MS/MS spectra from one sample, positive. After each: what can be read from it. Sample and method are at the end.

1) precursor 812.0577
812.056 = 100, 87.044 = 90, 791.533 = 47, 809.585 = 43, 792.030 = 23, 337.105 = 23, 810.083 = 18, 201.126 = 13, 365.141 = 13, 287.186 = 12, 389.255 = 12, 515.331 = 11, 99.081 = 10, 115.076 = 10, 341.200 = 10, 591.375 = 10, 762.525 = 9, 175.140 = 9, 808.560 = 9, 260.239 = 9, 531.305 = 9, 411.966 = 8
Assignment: Small ions: 99.081 C6H11O+, 87.044 C4H7O2+. tR 9.1 min.

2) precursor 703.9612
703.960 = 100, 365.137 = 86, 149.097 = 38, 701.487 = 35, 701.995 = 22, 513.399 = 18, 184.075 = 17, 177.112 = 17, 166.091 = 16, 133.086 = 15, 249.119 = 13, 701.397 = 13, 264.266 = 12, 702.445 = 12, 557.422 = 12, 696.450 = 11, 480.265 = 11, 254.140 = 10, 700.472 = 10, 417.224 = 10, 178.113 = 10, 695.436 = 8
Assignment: Small ions: 149.097 C10H13O+, 133.086 C6H13O3+. Often a marker: 133.086 (polyethylene glycol unit); isomers are possible. tR 9.0 min.

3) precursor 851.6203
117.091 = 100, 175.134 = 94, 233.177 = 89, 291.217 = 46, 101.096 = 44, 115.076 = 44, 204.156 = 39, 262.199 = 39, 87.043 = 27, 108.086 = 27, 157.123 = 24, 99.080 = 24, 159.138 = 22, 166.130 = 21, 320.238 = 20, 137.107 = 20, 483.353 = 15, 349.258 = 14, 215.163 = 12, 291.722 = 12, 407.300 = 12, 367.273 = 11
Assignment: Small ions: 157.123 C9H17O2+, 115.076 C6H11O2+, 87.043 C4H7O2+. tR 9.2 min.

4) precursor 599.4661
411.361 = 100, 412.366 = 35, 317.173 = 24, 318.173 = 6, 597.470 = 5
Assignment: Best ion formula, uncertain: C38H63O5+. A better scan would help confirm this. Confidence 0.71. tR 9.2 min.

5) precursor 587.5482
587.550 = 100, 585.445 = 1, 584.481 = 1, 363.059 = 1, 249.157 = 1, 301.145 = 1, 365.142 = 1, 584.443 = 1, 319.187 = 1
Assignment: Best ion formula, uncertain: C36H72N2NaO2+. Another ion of the same compound would help confirm this. tR 9.1 min.

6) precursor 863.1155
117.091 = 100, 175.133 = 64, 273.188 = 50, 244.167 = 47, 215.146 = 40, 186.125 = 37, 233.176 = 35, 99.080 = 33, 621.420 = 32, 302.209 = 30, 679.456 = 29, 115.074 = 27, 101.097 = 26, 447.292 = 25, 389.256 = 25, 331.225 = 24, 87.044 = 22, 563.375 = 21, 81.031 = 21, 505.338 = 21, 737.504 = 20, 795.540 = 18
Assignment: Small ions: 117.091 C6H13O2+, 87.044 C4H7O2+. tR 9.1 min.

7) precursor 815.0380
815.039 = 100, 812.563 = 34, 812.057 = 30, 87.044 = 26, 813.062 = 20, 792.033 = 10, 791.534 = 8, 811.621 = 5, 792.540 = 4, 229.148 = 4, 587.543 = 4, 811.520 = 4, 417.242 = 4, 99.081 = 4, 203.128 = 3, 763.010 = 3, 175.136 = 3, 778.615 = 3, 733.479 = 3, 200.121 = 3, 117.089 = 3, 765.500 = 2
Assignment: Small ions: 99.081 C6H11O+, 87.044 C4H7O2+. tR 9.1 min.

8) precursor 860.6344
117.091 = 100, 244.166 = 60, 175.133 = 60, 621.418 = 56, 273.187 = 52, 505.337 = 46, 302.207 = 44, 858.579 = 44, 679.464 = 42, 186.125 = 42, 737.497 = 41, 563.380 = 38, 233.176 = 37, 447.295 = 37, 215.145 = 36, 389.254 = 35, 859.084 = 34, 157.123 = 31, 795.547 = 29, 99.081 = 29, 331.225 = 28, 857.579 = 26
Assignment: Small ions: 117.091 C6H13O2+. tR 9.2 min.

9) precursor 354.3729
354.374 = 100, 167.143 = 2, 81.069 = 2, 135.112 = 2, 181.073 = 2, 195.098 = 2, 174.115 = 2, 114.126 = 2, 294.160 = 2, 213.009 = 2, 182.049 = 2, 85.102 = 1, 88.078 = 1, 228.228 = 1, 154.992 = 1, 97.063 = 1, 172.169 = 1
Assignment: Best ion formula, uncertain: C23H48NO+. A better scan would help confirm this. tR 9.2 min.

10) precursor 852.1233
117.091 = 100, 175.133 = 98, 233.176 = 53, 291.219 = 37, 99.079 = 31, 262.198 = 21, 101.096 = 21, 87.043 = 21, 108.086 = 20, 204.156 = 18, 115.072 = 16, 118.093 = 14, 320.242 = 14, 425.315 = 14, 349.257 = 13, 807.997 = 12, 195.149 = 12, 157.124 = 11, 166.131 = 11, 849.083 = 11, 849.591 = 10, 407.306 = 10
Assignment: Small ions: 101.096 C6H13O+. tR 9.1 min.

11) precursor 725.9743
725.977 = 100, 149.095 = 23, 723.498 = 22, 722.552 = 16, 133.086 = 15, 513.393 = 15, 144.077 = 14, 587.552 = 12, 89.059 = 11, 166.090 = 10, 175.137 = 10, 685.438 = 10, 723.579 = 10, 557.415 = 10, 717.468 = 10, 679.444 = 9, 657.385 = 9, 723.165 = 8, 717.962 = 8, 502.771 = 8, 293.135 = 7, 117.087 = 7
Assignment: Small ions: 133.086 C6H13O3+, 89.059 C4H9O2+. Often a marker: 133.086 (polyethylene glycol unit), 89.059 (polyethylene glycol unit); isomers are possible. tR 9.0 min.

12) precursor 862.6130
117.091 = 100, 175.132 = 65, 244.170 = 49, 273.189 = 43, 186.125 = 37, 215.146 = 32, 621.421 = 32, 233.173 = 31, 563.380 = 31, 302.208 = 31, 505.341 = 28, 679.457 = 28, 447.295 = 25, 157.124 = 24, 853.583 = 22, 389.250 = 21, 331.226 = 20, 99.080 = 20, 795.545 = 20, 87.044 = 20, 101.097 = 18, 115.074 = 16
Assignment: Small ions: 87.044 C4H7O2+. tR 9.1 min.

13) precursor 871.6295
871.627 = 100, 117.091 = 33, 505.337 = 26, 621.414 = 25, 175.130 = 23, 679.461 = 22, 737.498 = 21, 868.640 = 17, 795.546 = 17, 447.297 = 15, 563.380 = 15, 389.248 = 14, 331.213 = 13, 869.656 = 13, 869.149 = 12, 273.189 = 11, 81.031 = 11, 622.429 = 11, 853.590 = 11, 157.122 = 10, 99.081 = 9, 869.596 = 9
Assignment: Small ions: 157.122 C9H17O2+, 117.091 C6H13O2+, 99.081 C6H11O+. tR 9.1 min.

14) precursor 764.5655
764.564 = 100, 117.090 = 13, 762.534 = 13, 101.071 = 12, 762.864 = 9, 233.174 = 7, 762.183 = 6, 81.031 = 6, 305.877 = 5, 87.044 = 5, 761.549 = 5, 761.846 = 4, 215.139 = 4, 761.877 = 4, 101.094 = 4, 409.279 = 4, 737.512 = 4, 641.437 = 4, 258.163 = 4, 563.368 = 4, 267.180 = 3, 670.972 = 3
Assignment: Best ion formula, uncertain: C42H79NNaO9+. Another ion of the same compound would help confirm this. tR 9.1 min.

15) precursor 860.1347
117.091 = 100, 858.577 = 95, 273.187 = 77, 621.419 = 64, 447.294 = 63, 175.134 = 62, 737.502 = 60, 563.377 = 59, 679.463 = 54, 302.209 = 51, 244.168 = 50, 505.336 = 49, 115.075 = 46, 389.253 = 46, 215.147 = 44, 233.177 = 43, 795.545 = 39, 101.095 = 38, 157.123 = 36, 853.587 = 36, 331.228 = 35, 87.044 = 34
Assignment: Small ions: 87.044 C4H7O2+. tR 9.2 min.

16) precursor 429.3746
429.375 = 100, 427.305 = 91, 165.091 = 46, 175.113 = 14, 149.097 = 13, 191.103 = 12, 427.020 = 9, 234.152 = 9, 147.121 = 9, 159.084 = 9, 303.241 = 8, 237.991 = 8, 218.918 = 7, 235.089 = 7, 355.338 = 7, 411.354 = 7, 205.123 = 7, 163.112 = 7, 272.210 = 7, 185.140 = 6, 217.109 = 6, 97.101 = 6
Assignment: The ion is C29H49O2+. A better scan would help confirm this. tR 9.1 min.

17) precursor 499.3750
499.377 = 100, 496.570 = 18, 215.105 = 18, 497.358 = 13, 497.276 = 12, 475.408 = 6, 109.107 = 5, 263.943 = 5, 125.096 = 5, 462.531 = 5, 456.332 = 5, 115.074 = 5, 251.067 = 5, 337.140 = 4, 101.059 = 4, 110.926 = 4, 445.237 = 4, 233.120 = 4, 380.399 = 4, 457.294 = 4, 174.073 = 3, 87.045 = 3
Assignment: Best ion formula, uncertain: C30H52NaO4+. A better scan would help confirm this. tR 9.1 min.

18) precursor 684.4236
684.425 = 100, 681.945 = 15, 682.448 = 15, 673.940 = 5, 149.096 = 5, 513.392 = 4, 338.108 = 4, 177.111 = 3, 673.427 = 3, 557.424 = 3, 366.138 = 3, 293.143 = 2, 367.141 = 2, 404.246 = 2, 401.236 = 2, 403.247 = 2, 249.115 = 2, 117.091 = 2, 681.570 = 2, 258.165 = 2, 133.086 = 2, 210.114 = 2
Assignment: Small ions: 149.096 C10H13O+, 117.091 C6H13O2+. tR 9.1 min.

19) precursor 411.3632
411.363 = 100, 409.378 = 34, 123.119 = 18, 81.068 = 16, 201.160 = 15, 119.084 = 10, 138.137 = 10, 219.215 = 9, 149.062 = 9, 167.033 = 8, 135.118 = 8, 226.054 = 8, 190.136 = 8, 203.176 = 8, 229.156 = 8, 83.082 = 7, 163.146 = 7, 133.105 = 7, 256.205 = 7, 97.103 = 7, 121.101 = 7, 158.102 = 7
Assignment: The ion is C29H47O+. A better scan would help confirm this. tR 9.2 min.

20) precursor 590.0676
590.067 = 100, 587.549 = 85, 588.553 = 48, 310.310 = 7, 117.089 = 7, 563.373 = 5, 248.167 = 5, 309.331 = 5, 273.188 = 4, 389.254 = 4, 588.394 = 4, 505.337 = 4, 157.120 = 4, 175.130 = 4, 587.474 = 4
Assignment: Reads as inorganic or metal-containing ion. Confidence 0.80. tR 9.2 min.

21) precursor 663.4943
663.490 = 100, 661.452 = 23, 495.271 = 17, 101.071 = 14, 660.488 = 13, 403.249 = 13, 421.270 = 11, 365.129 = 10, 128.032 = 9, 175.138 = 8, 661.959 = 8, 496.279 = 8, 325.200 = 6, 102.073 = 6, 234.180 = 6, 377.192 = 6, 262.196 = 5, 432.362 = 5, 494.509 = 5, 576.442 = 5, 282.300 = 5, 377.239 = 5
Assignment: Best ion formula, uncertain: C36H68N2NaO7+. A better scan would help confirm this. tR 9.2 min.

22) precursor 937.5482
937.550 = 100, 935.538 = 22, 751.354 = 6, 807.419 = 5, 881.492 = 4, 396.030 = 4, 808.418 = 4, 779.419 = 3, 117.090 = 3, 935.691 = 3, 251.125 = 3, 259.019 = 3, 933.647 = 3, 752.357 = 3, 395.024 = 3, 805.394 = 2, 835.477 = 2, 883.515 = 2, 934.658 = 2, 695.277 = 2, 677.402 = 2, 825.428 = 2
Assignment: Precursor loses 3 H2O to 883.515. tR 9.1 min.

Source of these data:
Sample origin: Homo sapiens
Instrument: maXis
Study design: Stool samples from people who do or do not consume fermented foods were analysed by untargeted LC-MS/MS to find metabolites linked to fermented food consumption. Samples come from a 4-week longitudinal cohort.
Material: feces
Title: Danone fermentation study
